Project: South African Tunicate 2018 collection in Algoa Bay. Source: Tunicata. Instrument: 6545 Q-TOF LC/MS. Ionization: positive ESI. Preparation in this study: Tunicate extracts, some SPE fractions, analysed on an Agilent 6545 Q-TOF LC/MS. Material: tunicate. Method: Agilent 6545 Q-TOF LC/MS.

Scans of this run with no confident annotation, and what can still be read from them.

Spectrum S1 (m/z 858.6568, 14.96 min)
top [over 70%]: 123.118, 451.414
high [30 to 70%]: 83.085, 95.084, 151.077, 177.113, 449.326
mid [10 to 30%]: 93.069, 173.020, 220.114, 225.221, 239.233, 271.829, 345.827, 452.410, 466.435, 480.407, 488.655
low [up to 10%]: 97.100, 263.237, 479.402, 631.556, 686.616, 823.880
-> Ion formula probably C48H93NO9P+. A better scan would help confirm this.

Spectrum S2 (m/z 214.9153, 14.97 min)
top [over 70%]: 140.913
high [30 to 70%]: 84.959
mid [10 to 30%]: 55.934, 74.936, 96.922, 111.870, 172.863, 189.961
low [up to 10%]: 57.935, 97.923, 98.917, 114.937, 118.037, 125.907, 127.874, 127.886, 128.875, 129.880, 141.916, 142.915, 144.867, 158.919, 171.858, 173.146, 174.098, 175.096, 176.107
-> Likely inorganic or metal-containing ion.

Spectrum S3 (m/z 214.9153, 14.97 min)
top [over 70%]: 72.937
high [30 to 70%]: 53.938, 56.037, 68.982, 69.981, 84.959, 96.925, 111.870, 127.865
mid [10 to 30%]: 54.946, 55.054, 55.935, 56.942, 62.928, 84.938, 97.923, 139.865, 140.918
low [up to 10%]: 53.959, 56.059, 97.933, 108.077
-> Likely inorganic or metal-containing ion.

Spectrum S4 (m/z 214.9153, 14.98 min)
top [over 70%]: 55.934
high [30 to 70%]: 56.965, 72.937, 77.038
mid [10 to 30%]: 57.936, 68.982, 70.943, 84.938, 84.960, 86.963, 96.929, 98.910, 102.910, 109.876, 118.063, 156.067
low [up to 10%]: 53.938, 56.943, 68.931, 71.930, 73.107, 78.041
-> Likely inorganic or metal-containing ion.

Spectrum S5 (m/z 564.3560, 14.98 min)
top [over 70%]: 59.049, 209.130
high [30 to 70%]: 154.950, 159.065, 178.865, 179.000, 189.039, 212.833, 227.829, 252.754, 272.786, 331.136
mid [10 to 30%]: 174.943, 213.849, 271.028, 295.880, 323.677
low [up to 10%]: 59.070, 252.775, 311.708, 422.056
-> Ion formula probably C24H54NO13+. A better scan would help confirm this. Much of the strong signal is not assigned to this ion.

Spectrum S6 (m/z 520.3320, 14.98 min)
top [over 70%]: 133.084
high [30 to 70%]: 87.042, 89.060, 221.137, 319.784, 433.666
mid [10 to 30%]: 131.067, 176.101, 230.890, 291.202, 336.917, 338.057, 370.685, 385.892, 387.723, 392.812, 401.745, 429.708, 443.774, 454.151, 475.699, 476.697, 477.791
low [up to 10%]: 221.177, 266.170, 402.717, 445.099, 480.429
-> Ion formula probably C22H50NO12+. Much of the strong signal is not assigned to this ion.

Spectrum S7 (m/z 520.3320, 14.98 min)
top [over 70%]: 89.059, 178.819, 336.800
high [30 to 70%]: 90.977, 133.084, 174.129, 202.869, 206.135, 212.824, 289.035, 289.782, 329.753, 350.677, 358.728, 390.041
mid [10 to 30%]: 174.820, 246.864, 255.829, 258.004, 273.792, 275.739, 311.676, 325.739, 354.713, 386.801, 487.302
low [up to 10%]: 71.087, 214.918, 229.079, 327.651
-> Ion formula probably C22H50NO12+. Much of the strong signal is not assigned to this ion.

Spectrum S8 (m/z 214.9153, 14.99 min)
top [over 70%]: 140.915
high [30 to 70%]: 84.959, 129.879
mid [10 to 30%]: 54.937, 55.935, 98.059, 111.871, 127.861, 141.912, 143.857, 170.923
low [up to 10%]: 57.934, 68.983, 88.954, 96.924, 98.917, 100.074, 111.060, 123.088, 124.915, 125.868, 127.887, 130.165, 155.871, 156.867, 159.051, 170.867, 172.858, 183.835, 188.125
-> Likely inorganic or metal-containing ion. A better scan would help confirm this.

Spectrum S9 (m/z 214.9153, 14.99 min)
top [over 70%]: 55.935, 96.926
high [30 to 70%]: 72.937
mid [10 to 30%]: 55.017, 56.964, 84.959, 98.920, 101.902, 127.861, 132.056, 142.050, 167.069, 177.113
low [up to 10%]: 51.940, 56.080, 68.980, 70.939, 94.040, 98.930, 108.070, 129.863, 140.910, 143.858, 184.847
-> Likely inorganic or metal-containing ion.

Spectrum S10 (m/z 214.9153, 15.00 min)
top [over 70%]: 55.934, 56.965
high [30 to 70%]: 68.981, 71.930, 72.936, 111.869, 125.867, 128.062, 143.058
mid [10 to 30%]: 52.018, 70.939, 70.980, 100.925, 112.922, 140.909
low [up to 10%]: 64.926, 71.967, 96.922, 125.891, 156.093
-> Likely inorganic or metal-containing ion.

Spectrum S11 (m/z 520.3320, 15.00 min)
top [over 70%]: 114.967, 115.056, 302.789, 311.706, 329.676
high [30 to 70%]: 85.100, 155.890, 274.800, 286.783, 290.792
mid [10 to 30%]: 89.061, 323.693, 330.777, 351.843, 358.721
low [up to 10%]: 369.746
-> Ion formula probably C22H50NO12+. A better scan would help confirm this. Much of the strong signal is not assigned to this ion.

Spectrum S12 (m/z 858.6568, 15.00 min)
top [over 70%]: 97.100 [C7H13+], 451.417 [C32H53N+•], 452.415
high [30 to 70%]: 89.059, 110.105, 153.125, 161.078, 342.273, 577.632, 717.637 [C46H85O5+], 718.635 [C45H84NO5+]
mid [10 to 30%]: 81.070 [C6H9+], 95.090, 109.099, 263.242, 359.371, 415.804, 430.947, 466.205, 479.414, 482.421 [C29H56NO4+], 513.182, 582.032, 647.949
low [up to 10%]: 67.052, 89.088, 245.226 [C18H29+], 309.238, 378.383, 421.428, 430.991, 546.464 [C31H65NO4P+], 580.667, 596.610 [C42H78N+], 657.612 [C44H81O3+], 780.172
-> A weak lead: PS O-42:2, C48H92NO9P, [M+H]+.

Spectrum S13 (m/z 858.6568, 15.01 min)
top [over 70%]: 69.070 [C5H9+]
high [30 to 70%]: 56.049 [C3H6N+], 95.085 [C7H11+], 109.099, 168.077 [C5H15NO3P+]
mid [10 to 30%]: 57.070 [C4H9+], 71.086 [C5H11+], 81.068, 83.066, 203.950, 420.419 [C28H54NO+], 541.614, 685.994
low [up to 10%]: 97.100, 125.132 [C9H17+], 402.742, 577.540, 618.459, 655.876, 671.461 [C37H68O8P+], 741.300, 843.702
-> Ion formula probably C48H93NO9P+. A better scan would help confirm this.

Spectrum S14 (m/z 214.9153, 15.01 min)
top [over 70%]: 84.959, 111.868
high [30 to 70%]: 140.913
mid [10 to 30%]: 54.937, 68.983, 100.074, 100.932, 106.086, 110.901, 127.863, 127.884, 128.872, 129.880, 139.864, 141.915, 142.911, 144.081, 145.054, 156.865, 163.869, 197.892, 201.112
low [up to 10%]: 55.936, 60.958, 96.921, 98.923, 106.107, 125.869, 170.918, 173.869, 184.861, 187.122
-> Likely inorganic or metal-containing ion.

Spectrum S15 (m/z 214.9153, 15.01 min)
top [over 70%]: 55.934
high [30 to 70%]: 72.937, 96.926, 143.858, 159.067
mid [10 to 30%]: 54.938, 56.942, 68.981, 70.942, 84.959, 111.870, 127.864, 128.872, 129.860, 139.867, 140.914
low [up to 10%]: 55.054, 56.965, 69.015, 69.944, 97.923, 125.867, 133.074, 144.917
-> Likely inorganic or metal-containing ion.

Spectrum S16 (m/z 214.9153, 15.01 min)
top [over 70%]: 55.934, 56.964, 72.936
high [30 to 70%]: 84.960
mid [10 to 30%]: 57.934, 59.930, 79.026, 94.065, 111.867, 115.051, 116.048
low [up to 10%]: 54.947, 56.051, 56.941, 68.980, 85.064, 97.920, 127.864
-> Likely inorganic or metal-containing ion.
